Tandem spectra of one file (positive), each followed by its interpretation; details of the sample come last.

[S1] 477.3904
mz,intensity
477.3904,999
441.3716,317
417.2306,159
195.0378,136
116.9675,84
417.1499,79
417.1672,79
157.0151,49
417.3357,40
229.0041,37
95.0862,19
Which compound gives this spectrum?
Mass differences fit 2 H2O to 441.3716. Small ions: 95.0862 C7H11+. Formula: undetermined. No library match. tR 171 s.

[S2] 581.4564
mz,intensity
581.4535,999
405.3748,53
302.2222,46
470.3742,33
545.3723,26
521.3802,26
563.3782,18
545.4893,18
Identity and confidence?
Best ion formula, uncertain: C36H62NaO4+. Another ion of the same compound would help confirm this. tR 236 s.
Assigned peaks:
  m/z 581.4535 C36H62NaO4+ (precursor)
  m/z 405.3748 C27H49O2+

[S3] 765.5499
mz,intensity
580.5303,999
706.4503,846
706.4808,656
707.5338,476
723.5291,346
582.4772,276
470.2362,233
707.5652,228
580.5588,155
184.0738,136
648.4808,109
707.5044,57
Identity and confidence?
Best ion formula, uncertain: C41H79N2NaO7P+. Class: Sphingolipids. tR 322 s.
Assigned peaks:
  m/z 723.5291 C40H77NaO7P+
  m/z 707.5338 C40H77NaO6P+
  m/z 706.4808 C38H70NNaO7P+

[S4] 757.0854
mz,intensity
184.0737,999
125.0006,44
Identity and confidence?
Tentative formulas, best first: C31H26NaO21+, score 0.10. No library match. tR 342 s.

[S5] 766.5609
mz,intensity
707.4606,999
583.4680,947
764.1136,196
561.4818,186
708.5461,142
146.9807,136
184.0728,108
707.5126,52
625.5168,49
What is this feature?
Best ion formula, uncertain: C44H79NO7P+. The selected precursor is its M+2 isotope peak. tR 355 s.

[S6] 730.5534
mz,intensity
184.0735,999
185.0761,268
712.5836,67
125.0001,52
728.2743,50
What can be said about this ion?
Best ion formula, uncertain: C44H77NO5P+. Another ion of the same compound would help confirm this. tR 360 s.
Assigned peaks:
  m/z 184.0735 C5H15NO4P+
  m/z 125.0001 C2H6O4P+

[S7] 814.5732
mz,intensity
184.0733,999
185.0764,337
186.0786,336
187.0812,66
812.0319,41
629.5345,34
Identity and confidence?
Best ion formula, uncertain: C48H81NO7P+. Another ion of the same compound would help confirm this. tR 411 s.
Assigned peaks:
  m/z 184.0733 C5H15NO4P+

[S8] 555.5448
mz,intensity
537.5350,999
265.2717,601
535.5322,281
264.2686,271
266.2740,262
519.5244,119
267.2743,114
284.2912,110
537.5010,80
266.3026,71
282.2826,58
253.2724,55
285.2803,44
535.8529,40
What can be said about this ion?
Mass differences fit H2O to 537.5350, 2 H2O to 519.5244. Formula: undetermined. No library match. tR 430 s.

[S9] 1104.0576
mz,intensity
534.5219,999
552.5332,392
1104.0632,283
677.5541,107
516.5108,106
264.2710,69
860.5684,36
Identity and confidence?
Best ion formula, uncertain: C70H139N2O6+. Some main peaks are unassigned, so the spectrum may be mixed. tR 431 s.

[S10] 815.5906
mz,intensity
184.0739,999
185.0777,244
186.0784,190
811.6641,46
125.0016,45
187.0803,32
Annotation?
C44H84N2O9P+; most likely C44H80NO9P as [M+NH4]+. No structure assigned. Class: Glycerophospholipids. tR 435 s.
Assigned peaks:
  m/z 184.0739 C5H15NO4P+

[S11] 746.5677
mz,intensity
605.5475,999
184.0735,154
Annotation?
Composition C41H81NO8P+; not identified further. This scan alone may not settle the call. tR 445 s.

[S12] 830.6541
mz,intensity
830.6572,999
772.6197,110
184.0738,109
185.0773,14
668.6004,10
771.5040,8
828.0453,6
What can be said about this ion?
Best ion formula, uncertain: C47H91NO8P+. tR 454 s.

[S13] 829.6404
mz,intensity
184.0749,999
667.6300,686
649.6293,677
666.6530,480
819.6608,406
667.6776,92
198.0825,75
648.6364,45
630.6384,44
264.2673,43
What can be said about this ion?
Tentatively the lipid PC O-38:4;O (C46H86NO8P, [M+NH4]+). tR 461 s.
Assigned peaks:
  m/z 184.0749 C12H10NO+

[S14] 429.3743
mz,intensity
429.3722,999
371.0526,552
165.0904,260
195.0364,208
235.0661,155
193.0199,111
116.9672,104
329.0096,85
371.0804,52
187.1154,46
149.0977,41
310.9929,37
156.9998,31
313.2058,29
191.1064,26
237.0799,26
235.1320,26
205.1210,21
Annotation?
Best ion formula, uncertain: C29H49O2+. This scan alone may not settle the call. tR 530 s.

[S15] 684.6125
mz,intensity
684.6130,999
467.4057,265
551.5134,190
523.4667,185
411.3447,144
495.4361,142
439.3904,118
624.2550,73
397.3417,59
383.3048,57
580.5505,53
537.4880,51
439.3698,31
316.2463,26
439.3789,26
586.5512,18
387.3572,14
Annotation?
Composition C41H82NO6+; not identified further. tR 547 s.

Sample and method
Study organism: Homo sapiens/Rattus norvegicus
Method: QTOF positive mode
Dataset: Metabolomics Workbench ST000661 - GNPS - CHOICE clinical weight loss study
